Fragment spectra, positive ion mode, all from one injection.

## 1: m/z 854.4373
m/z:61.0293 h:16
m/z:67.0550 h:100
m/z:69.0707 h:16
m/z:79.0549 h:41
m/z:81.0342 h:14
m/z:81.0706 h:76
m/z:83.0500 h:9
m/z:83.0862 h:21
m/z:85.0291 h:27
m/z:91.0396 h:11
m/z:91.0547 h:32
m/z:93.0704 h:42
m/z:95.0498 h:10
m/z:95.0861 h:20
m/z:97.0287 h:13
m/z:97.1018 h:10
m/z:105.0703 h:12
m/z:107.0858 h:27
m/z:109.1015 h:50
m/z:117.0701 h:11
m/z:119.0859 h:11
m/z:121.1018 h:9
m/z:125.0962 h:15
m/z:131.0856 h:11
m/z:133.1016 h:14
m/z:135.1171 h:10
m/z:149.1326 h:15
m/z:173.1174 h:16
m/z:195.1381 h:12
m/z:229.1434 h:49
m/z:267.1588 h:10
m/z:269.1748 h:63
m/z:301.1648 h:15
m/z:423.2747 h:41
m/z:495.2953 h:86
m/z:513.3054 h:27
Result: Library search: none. No confident formula. Fragments with one fitting formula: 173.1174 C9H17O3+, 149.1326 C11H17+, 135.1171 C10H15+, 133.1016 C10H13+, 131.0856 C10H11+, 125.0962 C8H13O+, 121.1018 C9H13+, 119.0859 C9H11+, 117.0701 C9H9+, 109.1015 C8H13+, 107.0858 C8H11+, 105.0703 C8H9+, 97.1018 C7H13+, 97.0287 C5H5O2+, 95.0861 C7H11+, 95.0498 C6H7O+, 93.0704 C7H9+, 91.0547 C7H7+, 91.0396 C3H7O3+, 85.0291 C4H5O2+, 83.0862 C6H11+. Collision energy 27.5.

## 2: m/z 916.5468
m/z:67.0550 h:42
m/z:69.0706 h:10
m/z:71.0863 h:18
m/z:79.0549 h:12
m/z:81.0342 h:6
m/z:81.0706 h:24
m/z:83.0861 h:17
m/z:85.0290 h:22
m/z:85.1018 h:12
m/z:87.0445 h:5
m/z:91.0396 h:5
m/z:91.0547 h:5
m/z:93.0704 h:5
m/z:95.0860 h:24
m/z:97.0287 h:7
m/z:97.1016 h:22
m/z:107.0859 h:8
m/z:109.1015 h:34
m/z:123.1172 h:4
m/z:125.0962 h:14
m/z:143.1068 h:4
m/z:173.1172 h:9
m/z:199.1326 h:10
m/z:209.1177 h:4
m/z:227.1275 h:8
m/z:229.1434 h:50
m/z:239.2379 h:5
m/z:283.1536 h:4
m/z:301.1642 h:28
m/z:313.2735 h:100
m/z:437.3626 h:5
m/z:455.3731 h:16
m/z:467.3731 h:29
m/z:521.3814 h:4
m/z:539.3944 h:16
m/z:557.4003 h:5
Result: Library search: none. No confident formula. Fragments with one fitting formula: 173.1172 C9H17O3+, 125.0962 C8H13O+, 109.1015 C8H13+, 107.0859 C8H11+, 97.1016 C7H13+, 97.0287 C5H5O2+, 95.0860 C7H11+, 87.0445 C4H7O2+, 85.1018 C6H13+, 85.0290 C4H5O2+, 83.0861 C6H11+. Collision energy 27.5.

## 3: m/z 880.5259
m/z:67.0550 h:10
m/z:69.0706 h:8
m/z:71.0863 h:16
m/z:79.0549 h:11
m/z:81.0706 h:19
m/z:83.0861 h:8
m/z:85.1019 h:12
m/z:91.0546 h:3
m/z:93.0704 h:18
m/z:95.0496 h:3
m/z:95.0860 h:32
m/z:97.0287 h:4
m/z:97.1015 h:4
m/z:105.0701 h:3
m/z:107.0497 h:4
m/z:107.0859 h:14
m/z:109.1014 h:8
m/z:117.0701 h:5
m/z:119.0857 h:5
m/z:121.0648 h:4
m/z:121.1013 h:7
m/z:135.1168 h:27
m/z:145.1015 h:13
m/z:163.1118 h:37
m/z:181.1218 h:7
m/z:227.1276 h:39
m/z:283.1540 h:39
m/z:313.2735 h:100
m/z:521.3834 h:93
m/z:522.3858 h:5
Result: Ion C43H78NO17+, likely [M+NH4]+ of C43H74O17; structure open. Estimated probability 0.76. Collision energy 27.5.
Assigned peaks: 67.0550 C5H7+; 69.0706 C5H9+; 71.0863 C5H11+; 79.0549 C6H7+; 81.0706 C6H9+; 83.0861 C6H11+; 85.1019 C6H13+; 93.0704 C7H9+; 95.0860 C7H11+; 97.1015 C7H13+; 107.0497 C7H7O+; 107.0859 C8H11+; 109.1014 C8H13+; 117.0701 C9H9+; 119.0857 C9H11+; 121.0648 C8H9O+; 121.1013 C9H13+; 135.1168 C10H15+; 145.1015 C11H13+; 163.1118 C11H15O+; 181.1218 C11H17O2+; 227.1276 C12H19O4+; 283.1540 C15H23O5+; 313.2735 C19H37O3+; 521.3834 C31H53O6+

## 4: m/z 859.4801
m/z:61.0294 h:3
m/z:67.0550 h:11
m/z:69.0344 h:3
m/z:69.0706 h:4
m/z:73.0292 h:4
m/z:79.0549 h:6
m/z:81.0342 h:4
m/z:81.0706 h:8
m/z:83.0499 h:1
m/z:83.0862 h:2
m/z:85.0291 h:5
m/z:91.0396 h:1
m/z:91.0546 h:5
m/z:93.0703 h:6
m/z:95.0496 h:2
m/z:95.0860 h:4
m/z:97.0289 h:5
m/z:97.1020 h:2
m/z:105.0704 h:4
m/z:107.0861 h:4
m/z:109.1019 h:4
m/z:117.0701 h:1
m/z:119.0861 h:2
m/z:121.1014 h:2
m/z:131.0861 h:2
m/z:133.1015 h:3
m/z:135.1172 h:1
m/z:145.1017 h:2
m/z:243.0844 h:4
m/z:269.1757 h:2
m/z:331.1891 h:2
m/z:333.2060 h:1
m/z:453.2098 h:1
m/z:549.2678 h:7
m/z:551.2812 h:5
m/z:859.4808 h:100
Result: Tentative composition C45H72NaO14+. Estimated probability 0.65. Collision energy 27.5.
Assigned peaks: 61.0294 C2H5O2+; 67.0550 C5H7+; 69.0344 C4H5O+; 69.0706 C5H9+; 73.0292 C3H5O2+; 79.0549 C6H7+; 81.0342 C5H5O+; 81.0706 C6H9+; 83.0499 C5H7O+; 83.0862 C6H11+; 85.0291 C4H5O2+; 91.0396 C3H7O3+; 91.0546 C7H7+; 93.0703 C7H9+; 95.0496 C6H7O+; 95.0860 C7H11+; 97.0289 C5H5O2+; 97.1020 C7H13+; 105.0704 C8H9+; 107.0861 C8H11+; 109.1019 C8H13+; 117.0701 C9H9+; 119.0861 C9H11+; 121.1014 C9H13+; 131.0861 C10H11+; 133.1015 C10H13+; 135.1172 C10H15+; 145.1017 C11H13+; 243.0844 C9H16NaO6+; 269.1757 C15H25O4+; 331.1891 C18H28NaO4+; 333.2060 C20H29O4+; 453.2098 C21H34NaO9+; 549.2678 C27H42NaO10+; 859.4808 precursor

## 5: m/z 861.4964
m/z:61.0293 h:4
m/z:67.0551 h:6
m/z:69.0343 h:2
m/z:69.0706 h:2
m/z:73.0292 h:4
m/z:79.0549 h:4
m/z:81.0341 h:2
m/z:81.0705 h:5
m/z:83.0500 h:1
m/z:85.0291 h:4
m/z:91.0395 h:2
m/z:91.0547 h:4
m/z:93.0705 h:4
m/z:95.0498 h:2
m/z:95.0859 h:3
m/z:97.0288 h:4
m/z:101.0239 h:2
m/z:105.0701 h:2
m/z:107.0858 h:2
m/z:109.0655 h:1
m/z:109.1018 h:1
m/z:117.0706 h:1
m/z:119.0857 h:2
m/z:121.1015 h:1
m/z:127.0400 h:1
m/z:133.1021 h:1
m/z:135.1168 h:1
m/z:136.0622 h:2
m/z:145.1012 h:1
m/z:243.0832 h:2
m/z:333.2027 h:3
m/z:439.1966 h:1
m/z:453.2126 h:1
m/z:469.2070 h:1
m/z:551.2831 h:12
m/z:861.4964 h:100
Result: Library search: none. No confident formula. Fragments with one fitting formula: 145.1012 C11H13+, 136.0622 C5H6N5+, 135.1168 C10H15+, 121.1015 C9H13+, 119.0857 C9H11+, 117.0706 C9H9+, 109.1018 C8H13+, 109.0655 C7H9O+, 107.0858 C8H11+, 105.0701 C8H9+, 101.0239 C4H5O3+, 97.0288 C5H5O2+, 95.0859 C7H11+, 95.0498 C6H7O+, 93.0705 C7H9+, 91.0547 C7H7+, 91.0395 C3H7O3+, 85.0291 C4H5O2+, 81.0341 C5H5O+, 79.0549 C6H7+. Collision energy 27.5.

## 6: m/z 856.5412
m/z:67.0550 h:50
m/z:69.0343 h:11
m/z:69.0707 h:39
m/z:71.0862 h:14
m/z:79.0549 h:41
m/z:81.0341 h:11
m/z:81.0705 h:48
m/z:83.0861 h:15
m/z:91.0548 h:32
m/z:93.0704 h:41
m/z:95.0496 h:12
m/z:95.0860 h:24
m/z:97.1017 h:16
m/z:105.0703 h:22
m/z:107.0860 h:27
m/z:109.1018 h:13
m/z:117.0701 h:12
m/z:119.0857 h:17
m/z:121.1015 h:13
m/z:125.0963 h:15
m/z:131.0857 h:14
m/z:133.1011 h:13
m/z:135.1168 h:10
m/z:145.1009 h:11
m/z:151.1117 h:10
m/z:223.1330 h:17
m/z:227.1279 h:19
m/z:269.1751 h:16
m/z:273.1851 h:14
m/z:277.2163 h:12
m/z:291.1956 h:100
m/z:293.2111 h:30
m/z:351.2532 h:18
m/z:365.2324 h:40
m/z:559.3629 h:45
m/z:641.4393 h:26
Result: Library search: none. No confident formula. Fragments with one fitting formula: 151.1117 C10H15O+, 135.1168 C10H15+, 133.1011 C10H13+, 131.0857 C10H11+, 125.0963 C8H13O+, 121.1015 C9H13+, 119.0857 C9H11+, 117.0701 C9H9+, 109.1018 C8H13+, 107.0860 C8H11+, 105.0703 C8H9+, 97.1017 C7H13+, 95.0860 C7H11+, 95.0496 C6H7O+, 93.0704 C7H9+, 91.0548 C7H7+, 83.0861 C6H11+, 81.0341 C5H5O+. Collision energy 27.5.

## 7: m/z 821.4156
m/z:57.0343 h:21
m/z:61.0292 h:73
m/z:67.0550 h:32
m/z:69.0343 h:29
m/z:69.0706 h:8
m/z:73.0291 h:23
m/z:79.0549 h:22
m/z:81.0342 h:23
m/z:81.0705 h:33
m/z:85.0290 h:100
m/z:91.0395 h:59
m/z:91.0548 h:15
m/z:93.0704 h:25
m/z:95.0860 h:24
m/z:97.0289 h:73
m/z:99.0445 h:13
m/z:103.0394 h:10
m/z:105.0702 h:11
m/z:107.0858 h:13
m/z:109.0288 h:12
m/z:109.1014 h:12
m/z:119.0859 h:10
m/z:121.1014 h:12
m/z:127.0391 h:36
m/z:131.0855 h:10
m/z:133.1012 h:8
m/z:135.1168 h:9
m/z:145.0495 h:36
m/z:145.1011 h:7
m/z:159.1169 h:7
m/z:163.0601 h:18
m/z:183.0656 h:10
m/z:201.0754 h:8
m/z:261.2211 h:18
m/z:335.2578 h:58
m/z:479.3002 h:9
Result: Tentative composition C39H65O18+. Estimated probability 0.56. Collision energy 27.5.
Assigned peaks: 57.0343 C3H5O+; 61.0292 C2H5O2+; 67.0550 C5H7+; 69.0343 C4H5O+; 69.0706 C5H9+; 73.0291 C3H5O2+; 79.0549 C6H7+; 81.0342 C5H5O+; 81.0705 C6H9+; 85.0290 C4H5O2+; 91.0395 C3H7O3+; 91.0548 C7H7+; 93.0704 C7H9+; 95.0860 C7H11+; 97.0289 C5H5O2+; 99.0445 C5H7O2+; 103.0394 C4H7O3+; 105.0702 C8H9+; 107.0858 C8H11+; 109.0288 C6H5O2+; 109.1014 C8H13+; 119.0859 C9H11+; 121.1014 C9H13+; 127.0391 C6H7O3+; 131.0855 C10H11+; 133.1012 C10H13+; 135.1168 C10H15+; 145.0495 C6H9O4+; 145.1011 C11H13+; 159.1169 C12H15+; 163.0601 C6H11O5+; 183.0656 C9H11O4+; 201.0754 C9H13O5+; 261.2211 C18H29O+; 335.2578 C21H35O3+; 479.3002 C27H43O7+

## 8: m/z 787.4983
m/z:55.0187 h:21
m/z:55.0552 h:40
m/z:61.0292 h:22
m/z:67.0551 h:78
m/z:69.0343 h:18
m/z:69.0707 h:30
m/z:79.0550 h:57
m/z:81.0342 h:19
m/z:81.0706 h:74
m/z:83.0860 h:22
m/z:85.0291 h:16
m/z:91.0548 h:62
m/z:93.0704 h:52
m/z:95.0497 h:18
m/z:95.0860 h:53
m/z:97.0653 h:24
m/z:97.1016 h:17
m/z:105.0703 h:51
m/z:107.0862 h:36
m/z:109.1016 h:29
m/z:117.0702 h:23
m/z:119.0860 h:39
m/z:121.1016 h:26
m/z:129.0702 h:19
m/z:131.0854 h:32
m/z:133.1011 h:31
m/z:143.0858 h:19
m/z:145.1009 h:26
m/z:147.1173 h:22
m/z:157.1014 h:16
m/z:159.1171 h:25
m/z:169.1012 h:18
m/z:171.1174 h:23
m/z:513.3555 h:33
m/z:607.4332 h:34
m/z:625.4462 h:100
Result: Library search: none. No confident formula. Precursor loses C6H10O5 to 625.4462. Fragments with one fitting formula: 171.1174 C13H15+, 169.1012 C13H13+, 159.1171 C12H15+, 157.1014 C12H13+, 147.1173 C11H15+, 143.0858 C11H11+, 133.1011 C10H13+, 131.0854 C10H11+, 129.0702 C10H9+, 121.1016 C9H13+, 119.0860 C9H11+, 117.0702 C9H9+, 109.1016 C8H13+, 107.0862 C8H11+, 105.0703 C8H9+, 97.1016 C7H13+, 97.0653 C6H9O+, 95.0860 C7H11+, 95.0497 C6H7O+, 93.0704 C7H9+, 91.0548 C7H7+, 83.0860 C6H11+. Collision energy 27.5.

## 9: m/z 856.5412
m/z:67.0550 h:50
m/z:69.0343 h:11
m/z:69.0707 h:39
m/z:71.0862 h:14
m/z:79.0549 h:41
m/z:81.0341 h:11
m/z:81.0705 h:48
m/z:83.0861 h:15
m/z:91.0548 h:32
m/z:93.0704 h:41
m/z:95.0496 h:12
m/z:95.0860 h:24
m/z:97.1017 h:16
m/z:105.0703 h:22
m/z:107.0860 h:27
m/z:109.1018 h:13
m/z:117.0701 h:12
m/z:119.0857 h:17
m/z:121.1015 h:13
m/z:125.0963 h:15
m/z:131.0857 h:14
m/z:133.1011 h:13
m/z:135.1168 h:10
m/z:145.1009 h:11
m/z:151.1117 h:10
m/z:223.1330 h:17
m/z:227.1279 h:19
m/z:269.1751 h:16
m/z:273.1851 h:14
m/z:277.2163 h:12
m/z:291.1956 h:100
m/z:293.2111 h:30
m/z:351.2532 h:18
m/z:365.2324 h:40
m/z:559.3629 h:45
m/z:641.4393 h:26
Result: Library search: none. No confident formula. Fragments with one fitting formula: 151.1117 C10H15O+, 135.1168 C10H15+, 133.1011 C10H13+, 131.0857 C10H11+, 125.0963 C8H13O+, 121.1015 C9H13+, 119.0857 C9H11+, 117.0701 C9H9+, 109.1018 C8H13+, 107.0860 C8H11+, 105.0703 C8H9+, 97.1017 C7H13+, 95.0860 C7H11+, 95.0496 C6H7O+, 93.0704 C7H9+, 91.0548 C7H7+, 83.0861 C6H11+, 81.0341 C5H5O+. Collision energy 27.5.

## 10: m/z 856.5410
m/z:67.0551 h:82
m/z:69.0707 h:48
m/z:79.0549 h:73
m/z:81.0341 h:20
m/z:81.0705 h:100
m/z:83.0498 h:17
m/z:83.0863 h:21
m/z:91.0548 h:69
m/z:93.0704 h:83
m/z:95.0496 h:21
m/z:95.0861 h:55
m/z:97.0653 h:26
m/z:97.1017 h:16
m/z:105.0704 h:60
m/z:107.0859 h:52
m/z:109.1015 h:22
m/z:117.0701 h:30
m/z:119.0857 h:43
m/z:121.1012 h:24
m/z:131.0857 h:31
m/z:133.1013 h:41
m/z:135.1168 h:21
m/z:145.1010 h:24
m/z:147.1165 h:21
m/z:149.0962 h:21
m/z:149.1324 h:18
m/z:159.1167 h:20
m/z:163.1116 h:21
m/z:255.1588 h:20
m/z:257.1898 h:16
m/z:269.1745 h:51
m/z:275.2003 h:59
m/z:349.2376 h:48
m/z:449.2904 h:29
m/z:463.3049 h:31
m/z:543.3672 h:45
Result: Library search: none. No confident formula. Fragments with one fitting formula: 163.1116 C11H15O+, 159.1167 C12H15+, 149.1324 C11H17+, 149.0962 C10H13O+, 145.1010 C11H13+, 135.1168 C10H15+, 133.1013 C10H13+, 131.0857 C10H11+, 121.1012 C9H13+, 119.0857 C9H11+, 117.0701 C9H9+, 109.1015 C8H13+, 107.0859 C8H11+, 105.0704 C8H9+, 97.1017 C7H13+, 97.0653 C6H9O+, 95.0861 C7H11+, 95.0496 C6H7O+, 93.0704 C7H9+, 91.0548 C7H7+, 83.0498 C5H7O+, 81.0341 C5H5O+. Collision energy 27.5.

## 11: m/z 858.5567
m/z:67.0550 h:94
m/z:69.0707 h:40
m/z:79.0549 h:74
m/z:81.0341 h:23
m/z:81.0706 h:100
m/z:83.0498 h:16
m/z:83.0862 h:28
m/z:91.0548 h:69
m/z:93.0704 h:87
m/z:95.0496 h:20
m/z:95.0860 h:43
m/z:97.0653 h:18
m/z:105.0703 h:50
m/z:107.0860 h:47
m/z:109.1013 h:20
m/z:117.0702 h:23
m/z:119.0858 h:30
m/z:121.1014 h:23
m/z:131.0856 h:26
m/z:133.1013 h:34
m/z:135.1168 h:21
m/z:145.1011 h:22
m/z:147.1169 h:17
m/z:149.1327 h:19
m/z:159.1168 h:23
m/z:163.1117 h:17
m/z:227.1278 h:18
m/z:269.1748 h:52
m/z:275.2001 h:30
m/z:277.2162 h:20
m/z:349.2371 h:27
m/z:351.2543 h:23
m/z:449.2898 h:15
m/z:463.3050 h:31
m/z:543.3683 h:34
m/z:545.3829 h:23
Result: Tentative composition C45H80NO14+. Estimated probability 0.81. Collision energy 27.5.
Assigned peaks: 67.0550 C5H7+; 69.0707 C5H9+; 79.0549 C6H7+; 81.0341 C5H5O+; 81.0706 C6H9+; 83.0498 C5H7O+; 83.0862 C6H11+; 91.0548 C7H7+; 93.0704 C7H9+; 95.0496 C6H7O+; 95.0860 C7H11+; 97.0653 C6H9O+; 105.0703 C8H9+; 107.0860 C8H11+; 109.1013 C8H13+; 117.0702 C9H9+; 119.0858 C9H11+; 121.1014 C9H13+; 131.0856 C10H11+; 133.1013 C10H13+; 135.1168 C10H15+; 145.1011 C11H13+; 147.1169 C11H15+; 149.1327 C11H17+; 159.1168 C12H15+; 163.1117 C11H15O+; 227.1278 C12H19O4+; 269.1748 C15H25O4+; 275.2001 C18H27O2+; 277.2162 C18H29O2+; 349.2371 C21H33O4+; 351.2543 C21H35O4+; 449.2898 C26H41O6+; 463.3050 C27H43O6+

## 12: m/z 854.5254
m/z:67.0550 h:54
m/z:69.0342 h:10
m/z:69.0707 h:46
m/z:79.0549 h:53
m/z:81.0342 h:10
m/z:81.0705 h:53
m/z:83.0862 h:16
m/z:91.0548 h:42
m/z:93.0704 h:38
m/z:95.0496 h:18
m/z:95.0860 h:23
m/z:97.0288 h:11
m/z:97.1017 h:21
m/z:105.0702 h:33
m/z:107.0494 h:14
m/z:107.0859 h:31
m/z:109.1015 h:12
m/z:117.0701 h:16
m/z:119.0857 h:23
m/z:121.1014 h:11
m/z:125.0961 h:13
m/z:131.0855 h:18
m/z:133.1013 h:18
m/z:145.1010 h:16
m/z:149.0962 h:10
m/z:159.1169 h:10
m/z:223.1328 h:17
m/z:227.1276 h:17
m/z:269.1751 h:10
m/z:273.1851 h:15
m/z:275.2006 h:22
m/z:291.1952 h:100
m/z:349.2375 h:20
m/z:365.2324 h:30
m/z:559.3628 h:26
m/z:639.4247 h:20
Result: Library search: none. No confident formula. Fragments with one fitting formula: 159.1169 C12H15+, 149.0962 C10H13O+, 145.1010 C11H13+, 133.1013 C10H13+, 131.0855 C10H11+, 125.0961 C8H13O+, 121.1014 C9H13+, 119.0857 C9H11+, 117.0701 C9H9+, 109.1015 C8H13+, 107.0859 C8H11+, 107.0494 C7H7O+, 105.0702 C8H9+, 97.1017 C7H13+, 97.0288 C5H5O2+, 95.0860 C7H11+, 95.0496 C6H7O+, 93.0704 C7H9+, 91.0548 C7H7+, 83.0862 C6H11+, 79.0549 C6H7+. Collision energy 27.5.

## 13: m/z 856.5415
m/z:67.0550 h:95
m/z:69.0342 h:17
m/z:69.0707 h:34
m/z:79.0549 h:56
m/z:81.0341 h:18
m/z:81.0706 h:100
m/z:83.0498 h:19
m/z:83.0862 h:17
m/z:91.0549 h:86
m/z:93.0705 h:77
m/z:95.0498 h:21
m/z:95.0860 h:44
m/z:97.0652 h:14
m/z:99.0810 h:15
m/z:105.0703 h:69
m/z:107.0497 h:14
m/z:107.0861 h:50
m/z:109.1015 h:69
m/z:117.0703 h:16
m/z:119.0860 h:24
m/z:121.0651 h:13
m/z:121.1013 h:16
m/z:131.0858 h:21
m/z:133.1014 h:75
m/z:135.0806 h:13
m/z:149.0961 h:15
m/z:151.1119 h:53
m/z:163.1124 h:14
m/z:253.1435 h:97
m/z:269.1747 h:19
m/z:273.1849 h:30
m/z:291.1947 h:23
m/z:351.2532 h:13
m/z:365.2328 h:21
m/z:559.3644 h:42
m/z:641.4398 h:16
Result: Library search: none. No confident formula. Fragments with one fitting formula: 163.1124 C11H15O+, 151.1119 C10H15O+, 149.0961 C10H13O+, 135.0806 C9H11O+, 133.1014 C10H13+, 131.0858 C10H11+, 121.1013 C9H13+, 121.0651 C8H9O+, 119.0860 C9H11+, 117.0703 C9H9+, 109.1015 C8H13+, 107.0861 C8H11+, 107.0497 C7H7O+, 105.0703 C8H9+, 99.0810 C6H11O+, 97.0652 C6H9O+, 95.0860 C7H11+, 95.0498 C6H7O+, 93.0705 C7H9+, 91.0549 C7H7+, 83.0498 C5H7O+, 81.0341 C5H5O+. Collision energy 27.5.

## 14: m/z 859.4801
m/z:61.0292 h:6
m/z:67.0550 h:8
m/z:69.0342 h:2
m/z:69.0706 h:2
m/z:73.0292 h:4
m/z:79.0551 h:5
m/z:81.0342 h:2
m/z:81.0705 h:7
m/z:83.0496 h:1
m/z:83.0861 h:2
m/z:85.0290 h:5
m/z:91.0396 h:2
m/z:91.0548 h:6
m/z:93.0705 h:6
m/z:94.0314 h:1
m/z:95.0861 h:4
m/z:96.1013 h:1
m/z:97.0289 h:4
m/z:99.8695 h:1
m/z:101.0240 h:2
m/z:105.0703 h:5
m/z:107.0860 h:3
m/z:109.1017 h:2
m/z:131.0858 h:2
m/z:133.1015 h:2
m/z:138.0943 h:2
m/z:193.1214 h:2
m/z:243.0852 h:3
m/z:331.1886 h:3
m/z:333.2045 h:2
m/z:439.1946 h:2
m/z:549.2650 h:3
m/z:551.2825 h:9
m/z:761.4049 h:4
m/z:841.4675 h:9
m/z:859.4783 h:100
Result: Tentative composition C45H72NaO14+. Estimated probability 0.65. Collision energy 27.5.
Assigned peaks: 61.0292 C2H5O2+; 67.0550 C5H7+; 69.0342 C4H5O+; 69.0706 C5H9+; 73.0292 C3H5O2+; 79.0551 C6H7+; 81.0342 C5H5O+; 81.0705 C6H9+; 83.0496 C5H7O+; 83.0861 C6H11+; 85.0290 C4H5O2+; 91.0396 C3H7O3+; 91.0548 C7H7+; 93.0705 C7H9+; 95.0861 C7H11+; 97.0289 C5H5O2+; 101.0240 C4H5O3+; 105.0703 C8H9+; 107.0860 C8H11+; 109.1017 C8H13+; 131.0858 C10H11+; 133.1015 C10H13+; 243.0852 C9H16NaO6+; 331.1886 C18H28NaO4+; 333.2045 C18H30NaO4+; 439.1946 C20H32NaO9+; 551.2825 C27H44NaO10+; 859.4783 precursor

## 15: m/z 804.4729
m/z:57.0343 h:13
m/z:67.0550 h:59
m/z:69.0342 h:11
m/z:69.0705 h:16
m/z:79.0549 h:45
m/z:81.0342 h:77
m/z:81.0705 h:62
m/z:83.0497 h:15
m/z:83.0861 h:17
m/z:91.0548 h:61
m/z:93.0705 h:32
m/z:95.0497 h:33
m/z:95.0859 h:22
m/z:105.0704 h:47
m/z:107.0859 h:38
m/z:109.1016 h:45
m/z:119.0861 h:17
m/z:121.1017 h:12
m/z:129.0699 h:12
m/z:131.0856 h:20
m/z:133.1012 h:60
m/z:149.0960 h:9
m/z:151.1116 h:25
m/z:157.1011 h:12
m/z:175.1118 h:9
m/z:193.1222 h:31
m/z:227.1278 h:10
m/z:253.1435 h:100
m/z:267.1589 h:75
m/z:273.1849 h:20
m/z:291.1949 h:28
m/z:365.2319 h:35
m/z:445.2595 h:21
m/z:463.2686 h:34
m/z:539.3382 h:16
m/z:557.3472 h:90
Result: Ion C40H70NO15+, likely [M+NH4]+ of C40H66O15; structure open. Estimated probability 0.81. Collision energy 27.5.
Assigned peaks: 57.0343 C3H5O+; 67.0550 C5H7+; 69.0342 C4H5O+; 69.0705 C5H9+; 79.0549 C6H7+; 81.0342 C5H5O+; 81.0705 C6H9+; 83.0497 C5H7O+; 83.0861 C6H11+; 91.0548 C7H7+; 93.0705 C7H9+; 95.0497 C6H7O+; 95.0859 C7H11+; 105.0704 C8H9+; 107.0859 C8H11+; 109.1016 C8H13+; 119.0861 C9H11+; 121.1017 C9H13+; 129.0699 C10H9+; 131.0856 C10H11+; 133.1012 C10H13+; 149.0960 C10H13O+; 151.1116 C10H15O+; 157.1011 C12H13+; 175.1118 C12H15O+; 193.1222 C12H17O2+; 227.1278 C12H19O4+; 253.1435 C14H21O4+; 267.1589 C15H23O4+; 273.1849 C18H25O2+; 365.2319 C21H33O5+; 463.2686 C26H39O7+

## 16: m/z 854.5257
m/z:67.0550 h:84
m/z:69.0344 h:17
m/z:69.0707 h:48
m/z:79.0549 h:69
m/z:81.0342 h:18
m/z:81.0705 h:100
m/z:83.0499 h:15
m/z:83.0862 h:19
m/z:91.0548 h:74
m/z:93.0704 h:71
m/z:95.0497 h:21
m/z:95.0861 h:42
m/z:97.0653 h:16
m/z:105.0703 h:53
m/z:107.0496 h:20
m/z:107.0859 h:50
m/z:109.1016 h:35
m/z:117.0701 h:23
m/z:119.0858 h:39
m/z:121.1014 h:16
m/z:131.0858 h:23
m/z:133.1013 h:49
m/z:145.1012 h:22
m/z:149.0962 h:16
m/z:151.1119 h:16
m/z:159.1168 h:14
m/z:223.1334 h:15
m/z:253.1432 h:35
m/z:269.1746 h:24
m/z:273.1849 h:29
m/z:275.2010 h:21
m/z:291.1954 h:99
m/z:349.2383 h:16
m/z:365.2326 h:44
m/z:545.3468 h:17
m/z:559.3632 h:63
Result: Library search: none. No confident formula. Fragments with one fitting formula: 159.1168 C12H15+, 151.1119 C10H15O+, 149.0962 C10H13O+, 145.1012 C11H13+, 133.1013 C10H13+, 131.0858 C10H11+, 121.1014 C9H13+, 119.0858 C9H11+, 117.0701 C9H9+, 109.1016 C8H13+, 107.0859 C8H11+, 107.0496 C7H7O+, 105.0703 C8H9+, 97.0653 C6H9O+, 95.0861 C7H11+, 95.0497 C6H7O+, 93.0704 C7H9+, 91.0548 C7H7+. Collision energy 27.5.

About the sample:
Study organism: Artocarpus heterophyllus
Acquired on: Q Exactive
Data set: Reference metabolome of Artocarpus heterophyllus, several tissues, redundant spectra removed
